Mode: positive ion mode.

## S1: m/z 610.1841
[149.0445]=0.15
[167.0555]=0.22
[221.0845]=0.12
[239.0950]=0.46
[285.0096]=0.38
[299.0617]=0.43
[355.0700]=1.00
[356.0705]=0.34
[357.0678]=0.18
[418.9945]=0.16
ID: Likely siloxane background ion. Estimated probability 0.95. Retention time: 11.6 min.

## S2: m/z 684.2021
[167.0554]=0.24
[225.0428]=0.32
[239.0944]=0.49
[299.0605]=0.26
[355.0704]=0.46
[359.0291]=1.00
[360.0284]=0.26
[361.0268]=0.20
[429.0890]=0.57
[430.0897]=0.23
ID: Likely siloxane background ion. Estimated probability 0.95. Retention time: 12.1 min.

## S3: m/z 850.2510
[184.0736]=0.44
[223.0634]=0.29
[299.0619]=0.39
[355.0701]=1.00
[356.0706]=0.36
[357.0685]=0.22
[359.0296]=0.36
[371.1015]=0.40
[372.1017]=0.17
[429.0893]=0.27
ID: Likely siloxane background ion. Estimated probability 0.95. Retention time: 10.9 min.

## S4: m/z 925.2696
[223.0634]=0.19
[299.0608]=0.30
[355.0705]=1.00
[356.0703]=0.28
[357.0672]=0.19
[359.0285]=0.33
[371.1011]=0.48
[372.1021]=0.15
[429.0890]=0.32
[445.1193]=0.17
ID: Likely siloxane background ion. Estimated probability 0.95. Retention time: 11.4 min.

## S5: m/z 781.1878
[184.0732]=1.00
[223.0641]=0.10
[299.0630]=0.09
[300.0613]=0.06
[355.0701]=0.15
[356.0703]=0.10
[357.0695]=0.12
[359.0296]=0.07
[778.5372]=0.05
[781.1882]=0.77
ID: Likely siloxane background ion. This scan alone may not settle the call. Estimated probability 0.93. Retention time: 10.5 min.

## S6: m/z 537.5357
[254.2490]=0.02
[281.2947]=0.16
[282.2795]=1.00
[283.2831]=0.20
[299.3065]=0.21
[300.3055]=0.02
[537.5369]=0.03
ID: Tentatively N-[2-(hexadecanoylamino)ethyl]hexadecanamide, CCCCCCCCCCCCCCCC(=O)NCCNC(=O)CCCCCCCCCCCCCCC or a related isomer (C34H68N2O2, [M+H]+). Likely class: Fatty Acyls. Estimated probability 0.68. Retention time: 11.9 min.
Ranked candidates for C34H68N2O2 [M+H]+: N-[2-(hexadecanoylamino)ethyl]hexadecanamide, CCCCCCCCCCCCCCCC(=O)NCCNC(=O)CCCCCCCCCCCCCCC, p=0.68; none of these, p=0.32

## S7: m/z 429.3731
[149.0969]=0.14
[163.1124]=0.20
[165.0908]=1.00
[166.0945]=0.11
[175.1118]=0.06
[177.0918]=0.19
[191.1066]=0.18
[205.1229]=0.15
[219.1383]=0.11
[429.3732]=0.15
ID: Likely formula C29H48O2 ([M+H]+, ion C29H49O2+). Estimated probability 0.72. Retention time: 10.5 min.
Ranked candidates for C29H48O2 [M+H]+: C=C(C)CCCC(C)CCCC(C)CCCC1(C)CCc2c(C)c(O)c(C)c(C)c2O1, p=0.30; C=C(C)C(CCC(C)CCCC(C)C)CCC1(C)CCc2c(C)c(O)c(C)c(C)c2O1, p=0.03; none of these, p=0.67

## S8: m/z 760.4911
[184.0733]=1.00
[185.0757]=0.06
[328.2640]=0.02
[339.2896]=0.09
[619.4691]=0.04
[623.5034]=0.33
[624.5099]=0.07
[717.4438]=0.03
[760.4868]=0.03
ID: Ion formula probably C43H71NO8P+. Estimated probability 0.83. Retention time: 10.7 min.

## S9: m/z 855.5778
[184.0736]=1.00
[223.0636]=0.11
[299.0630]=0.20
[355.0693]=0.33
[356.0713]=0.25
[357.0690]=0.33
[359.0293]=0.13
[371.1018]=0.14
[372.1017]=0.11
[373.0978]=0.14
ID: Probably PC 42:10, C50H80NO8P, as [M+H]+. The selected precursor is its M+1 isotope peak. Estimated probability 0.74. Retention time: 10.9 min.

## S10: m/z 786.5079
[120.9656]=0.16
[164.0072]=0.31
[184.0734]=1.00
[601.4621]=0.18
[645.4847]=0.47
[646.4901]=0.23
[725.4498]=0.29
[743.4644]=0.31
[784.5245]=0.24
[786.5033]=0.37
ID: Ion formula probably C43H74NNaO8P+. Estimated probability 0.52. Retention time: 10.7 min.

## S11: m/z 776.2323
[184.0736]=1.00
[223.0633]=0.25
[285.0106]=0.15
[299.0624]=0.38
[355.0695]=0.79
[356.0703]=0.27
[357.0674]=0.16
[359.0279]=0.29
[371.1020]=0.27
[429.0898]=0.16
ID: Likely siloxane background ion. Estimated probability 0.95. Retention time: 10.5 min.

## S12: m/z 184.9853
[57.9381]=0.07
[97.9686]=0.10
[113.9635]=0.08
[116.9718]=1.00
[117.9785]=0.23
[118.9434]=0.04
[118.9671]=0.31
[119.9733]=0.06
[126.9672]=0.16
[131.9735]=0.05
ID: Likely inorganic or metal-containing ion. Estimated probability 0.80. Retention time: 13.2 min.

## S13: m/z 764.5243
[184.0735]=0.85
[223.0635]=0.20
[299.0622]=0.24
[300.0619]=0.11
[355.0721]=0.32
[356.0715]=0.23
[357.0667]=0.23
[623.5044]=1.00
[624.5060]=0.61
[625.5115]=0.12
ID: Mass differences fit C2H8NO4P to 623.5044. Composition C43H75NO8P+; not identified further. Likely class: Glycerophospholipids. This scan alone may not settle the call. Estimated probability 0.97. Retention time: 11.3 min.

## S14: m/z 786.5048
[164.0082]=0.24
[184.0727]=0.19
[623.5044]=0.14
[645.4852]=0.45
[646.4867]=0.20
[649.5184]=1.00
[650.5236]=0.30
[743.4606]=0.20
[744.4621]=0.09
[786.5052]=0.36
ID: Mass differences fit C2H8NO4P to 645.4852. Ion formula probably C43H74NNaO8P+. Likely class: Glycerophospholipids. Estimated probability 0.74. Retention time: 13.1 min.

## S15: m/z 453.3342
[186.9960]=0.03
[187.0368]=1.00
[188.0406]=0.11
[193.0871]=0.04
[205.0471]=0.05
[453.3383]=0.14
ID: Ion formula probably C28H46NaO3+. Estimated probability 0.58. Retention time: 10.6 min.
Ranked candidates for C28H46O3 [M+Na]+: Cc1c(O)cc2c(c1C=O)OC(C)(CCCC(C)CCCC(C)CCCC(C)C)CC2, p=0.11; Cc1cc(O)c(C=O)c2c1OC(C)(CCCC(C)CCCC(C)CCCC(C)C)CC2, p=0.10; CC(=O)c1c(O)ccc2c1OC(C)(CCCC(C)CCCC(C)CCCC(C)C)CC2, p=0.06; CC(=O)c1cc2c(cc1O)OC(C)(CCCC(C)CCCC(C)CCCC(C)C)CC2, p=0.04; none of these, p=0.69

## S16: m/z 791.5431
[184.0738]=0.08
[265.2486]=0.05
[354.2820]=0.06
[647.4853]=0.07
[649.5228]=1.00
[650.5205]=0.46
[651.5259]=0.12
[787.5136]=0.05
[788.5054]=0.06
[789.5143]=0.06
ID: Ion formula probably C45H77NO8P+. The selected precursor is its M+1 isotope peak. Retention time: 11.7 min.

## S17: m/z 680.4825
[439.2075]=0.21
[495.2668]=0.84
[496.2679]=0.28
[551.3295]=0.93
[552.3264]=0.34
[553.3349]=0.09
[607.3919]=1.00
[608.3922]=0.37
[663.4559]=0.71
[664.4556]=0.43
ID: Mass differences fit NH3 to 663.4559. Ion formula probably C42H67NO4P+. Likely class: Organic phosphoric acids and derivatives. Estimated probability 0.86. Retention time: 11.8 min.

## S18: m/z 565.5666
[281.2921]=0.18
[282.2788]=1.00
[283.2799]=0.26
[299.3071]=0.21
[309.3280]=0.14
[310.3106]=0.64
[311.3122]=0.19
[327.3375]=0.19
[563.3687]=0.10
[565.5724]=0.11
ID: Tentatively N-[2-(hexadecanoylamino)ethyl]octadecanamide, CCCCCCCCCCCCCCCCCC(=O)NCCNC(=O)CCCCCCCCCCCCCCC or a related isomer (C36H72N2O2, [M+H]+). Likely class: Fatty Acyls. Estimated probability 0.55. Retention time: 13.0 min.
Ranked candidates for C36H72N2O2 [M+H]+: N-[2-(hexadecanoylamino)ethyl]octadecanamide, CCCCCCCCCCCCCCCCCC(=O)NCCNC(=O)CCCCCCCCCCCCCCC, p=0.55; none of these, p=0.45

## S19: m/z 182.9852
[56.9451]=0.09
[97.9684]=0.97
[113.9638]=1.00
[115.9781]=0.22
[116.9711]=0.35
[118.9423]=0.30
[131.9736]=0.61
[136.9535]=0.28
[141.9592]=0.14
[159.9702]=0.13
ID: Likely inorganic or metal-containing ion. Estimated probability 0.80. Retention time: 13.3 min.

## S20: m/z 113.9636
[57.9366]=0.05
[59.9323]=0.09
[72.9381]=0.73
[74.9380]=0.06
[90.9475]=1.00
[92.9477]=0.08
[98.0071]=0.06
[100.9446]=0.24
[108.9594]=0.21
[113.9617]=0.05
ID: Likely inorganic or metal-containing ion. Estimated probability 0.80. Retention time: 13.3 min.

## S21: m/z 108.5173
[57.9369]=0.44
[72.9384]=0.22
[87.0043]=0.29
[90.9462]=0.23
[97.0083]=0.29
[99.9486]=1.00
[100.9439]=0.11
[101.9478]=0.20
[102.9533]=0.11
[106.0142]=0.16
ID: Likely inorganic or metal-containing ion. This scan alone may not settle the call. Estimated probability 0.78. Retention time: 13.2 min.

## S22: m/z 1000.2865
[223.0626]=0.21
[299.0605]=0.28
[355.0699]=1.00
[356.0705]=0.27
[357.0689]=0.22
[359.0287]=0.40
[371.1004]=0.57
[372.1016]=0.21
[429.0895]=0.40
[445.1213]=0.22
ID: Likely siloxane background ion. Estimated probability 0.95. Retention time: 11.9 min.

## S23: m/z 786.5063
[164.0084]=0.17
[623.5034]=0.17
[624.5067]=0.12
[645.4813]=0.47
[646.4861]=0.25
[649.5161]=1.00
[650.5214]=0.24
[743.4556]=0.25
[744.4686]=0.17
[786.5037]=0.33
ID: Ion formula probably C43H74NNaO8P+. Likely class: Glycerophospholipids. Estimated probability 0.74. Retention time: 12.0 min.

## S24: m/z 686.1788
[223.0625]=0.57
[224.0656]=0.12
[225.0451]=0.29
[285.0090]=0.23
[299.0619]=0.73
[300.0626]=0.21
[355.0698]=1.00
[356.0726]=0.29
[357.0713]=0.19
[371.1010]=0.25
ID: Likely siloxane background ion. Estimated probability 0.95. Retention time: 10.8 min.

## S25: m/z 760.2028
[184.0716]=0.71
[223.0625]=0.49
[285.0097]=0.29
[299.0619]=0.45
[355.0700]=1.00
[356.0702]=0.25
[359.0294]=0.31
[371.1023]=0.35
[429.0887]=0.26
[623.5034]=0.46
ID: Likely siloxane background ion. Estimated probability 0.95. Retention time: 11.2 min.

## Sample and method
Source given for the study: food metagenome
MS platform: maXis
Study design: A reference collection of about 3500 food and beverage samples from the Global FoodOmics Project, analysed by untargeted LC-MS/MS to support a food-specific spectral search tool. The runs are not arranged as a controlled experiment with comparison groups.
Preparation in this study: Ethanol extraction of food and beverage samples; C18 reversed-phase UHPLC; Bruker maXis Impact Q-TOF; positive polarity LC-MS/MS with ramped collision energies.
Material: food and beverage
Extract: ethanol
Method: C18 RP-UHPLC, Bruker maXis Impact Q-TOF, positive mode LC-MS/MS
Project: Global Foodomics dataset 3500
